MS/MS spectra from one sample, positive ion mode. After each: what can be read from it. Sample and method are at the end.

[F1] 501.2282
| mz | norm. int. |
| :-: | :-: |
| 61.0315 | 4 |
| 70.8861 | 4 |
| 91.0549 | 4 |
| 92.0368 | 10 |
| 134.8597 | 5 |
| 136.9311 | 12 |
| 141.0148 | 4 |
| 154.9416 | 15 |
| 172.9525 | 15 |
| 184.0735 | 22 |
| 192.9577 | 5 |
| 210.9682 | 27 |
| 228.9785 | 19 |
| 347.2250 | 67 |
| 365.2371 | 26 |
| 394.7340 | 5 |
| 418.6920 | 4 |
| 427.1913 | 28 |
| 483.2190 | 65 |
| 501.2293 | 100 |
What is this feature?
Neutral losses: H2O to 483.2190. Low-mass fragments fit 91.0549 C7H7+. Tentative formulas, best first: C25H39Cl2N2O4+ 0.15. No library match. Observed at 17.2 min.

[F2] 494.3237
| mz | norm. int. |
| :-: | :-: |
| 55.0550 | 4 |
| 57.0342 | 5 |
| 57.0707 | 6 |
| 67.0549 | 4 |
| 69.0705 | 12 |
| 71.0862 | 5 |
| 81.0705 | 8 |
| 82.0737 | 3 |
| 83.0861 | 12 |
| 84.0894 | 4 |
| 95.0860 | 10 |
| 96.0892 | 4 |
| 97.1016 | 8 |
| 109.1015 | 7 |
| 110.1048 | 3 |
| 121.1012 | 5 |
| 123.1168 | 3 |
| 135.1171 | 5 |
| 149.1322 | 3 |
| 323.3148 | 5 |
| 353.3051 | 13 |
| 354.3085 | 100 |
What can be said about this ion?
Ion formula C24H49NO7P+; adduct and structure open. Observed at 17.4 min.

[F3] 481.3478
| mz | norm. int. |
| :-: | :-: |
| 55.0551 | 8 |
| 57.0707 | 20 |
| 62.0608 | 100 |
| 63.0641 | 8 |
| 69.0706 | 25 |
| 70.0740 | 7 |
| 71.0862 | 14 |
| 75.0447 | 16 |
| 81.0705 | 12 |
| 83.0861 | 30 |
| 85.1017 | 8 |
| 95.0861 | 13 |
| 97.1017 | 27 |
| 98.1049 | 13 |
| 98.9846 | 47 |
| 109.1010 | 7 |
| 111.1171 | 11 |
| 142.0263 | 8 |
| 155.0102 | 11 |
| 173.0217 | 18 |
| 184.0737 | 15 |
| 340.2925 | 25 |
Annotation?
Low-mass fragments fit 111.1171 C8H15+, 109.1010 C8H13+, 97.1017 C7H13+, 95.0861 C7H11+, 85.1017 C6H13+, 83.0861 C6H11+, 81.0705 C6H9+, 75.0447 C3H7O2+, 71.0862 C5H11+, 69.0706 C5H9+, 62.0608 C2H8NO+. No confident formula. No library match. Observed at 18.1 min.

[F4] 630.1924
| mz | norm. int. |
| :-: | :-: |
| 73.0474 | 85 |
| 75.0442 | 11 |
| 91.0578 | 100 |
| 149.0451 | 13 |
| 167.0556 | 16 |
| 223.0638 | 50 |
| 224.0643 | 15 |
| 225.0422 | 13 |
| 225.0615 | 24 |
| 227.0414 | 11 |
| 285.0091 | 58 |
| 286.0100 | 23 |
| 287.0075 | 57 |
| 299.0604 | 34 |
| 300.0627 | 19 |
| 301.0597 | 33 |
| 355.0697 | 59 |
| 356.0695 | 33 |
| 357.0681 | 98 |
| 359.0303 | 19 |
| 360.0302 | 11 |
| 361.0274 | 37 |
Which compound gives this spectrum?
Low-mass fragments fit 149.0451 C5H9O5+, 75.0442 C3H7O2+. No confident formula. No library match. Observed at 21.7 min.

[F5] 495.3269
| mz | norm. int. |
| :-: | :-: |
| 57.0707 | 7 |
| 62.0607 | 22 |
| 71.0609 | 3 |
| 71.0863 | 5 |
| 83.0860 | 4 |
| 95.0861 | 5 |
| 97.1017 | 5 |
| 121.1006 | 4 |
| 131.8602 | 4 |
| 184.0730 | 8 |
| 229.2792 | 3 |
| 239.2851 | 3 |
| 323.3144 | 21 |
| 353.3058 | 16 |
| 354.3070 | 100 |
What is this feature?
Low-mass fragments fit 97.1017 C7H13+, 71.0863 C5H11+, 62.0607 C2H8NO+, 57.0707 C4H9+. No confident formula. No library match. Observed at 18.5 min.

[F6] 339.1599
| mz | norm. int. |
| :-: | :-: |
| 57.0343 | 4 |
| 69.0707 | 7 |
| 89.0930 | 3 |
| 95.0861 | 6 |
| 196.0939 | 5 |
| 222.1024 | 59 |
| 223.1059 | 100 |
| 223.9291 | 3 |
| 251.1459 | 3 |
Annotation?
Low-mass fragments fit 95.0861 C7H11+, 69.0707 C5H9+. No confident formula. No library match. Observed at 13.1 min.

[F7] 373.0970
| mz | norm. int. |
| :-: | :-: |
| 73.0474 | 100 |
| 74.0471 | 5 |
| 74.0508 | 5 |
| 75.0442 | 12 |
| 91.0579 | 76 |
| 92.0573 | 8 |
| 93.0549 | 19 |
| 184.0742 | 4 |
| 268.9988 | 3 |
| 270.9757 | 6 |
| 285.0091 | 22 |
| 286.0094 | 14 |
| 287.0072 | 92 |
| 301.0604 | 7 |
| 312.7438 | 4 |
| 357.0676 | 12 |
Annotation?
Likely siloxane background ion. (p = 0.95). Observed at 18.8 min.

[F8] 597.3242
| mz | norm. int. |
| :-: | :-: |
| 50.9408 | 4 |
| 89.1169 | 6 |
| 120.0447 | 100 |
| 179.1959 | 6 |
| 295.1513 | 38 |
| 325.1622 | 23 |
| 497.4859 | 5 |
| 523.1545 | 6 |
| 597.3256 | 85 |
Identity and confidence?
No confident formula. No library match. Observed at 12.9 min.

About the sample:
Species: Caenorhabditis elegans
Instrument: Q Exactive HF
Run details: method: MS2 acquisition: inc2; genotype: wild type (N2); material: worm body (endo-metabolome)
Study: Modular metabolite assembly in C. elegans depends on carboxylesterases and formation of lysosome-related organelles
Keywords: metabolomics, C. elegans, carboxylesterase, biosynthesis, Lysosome related organelles, Gut granules
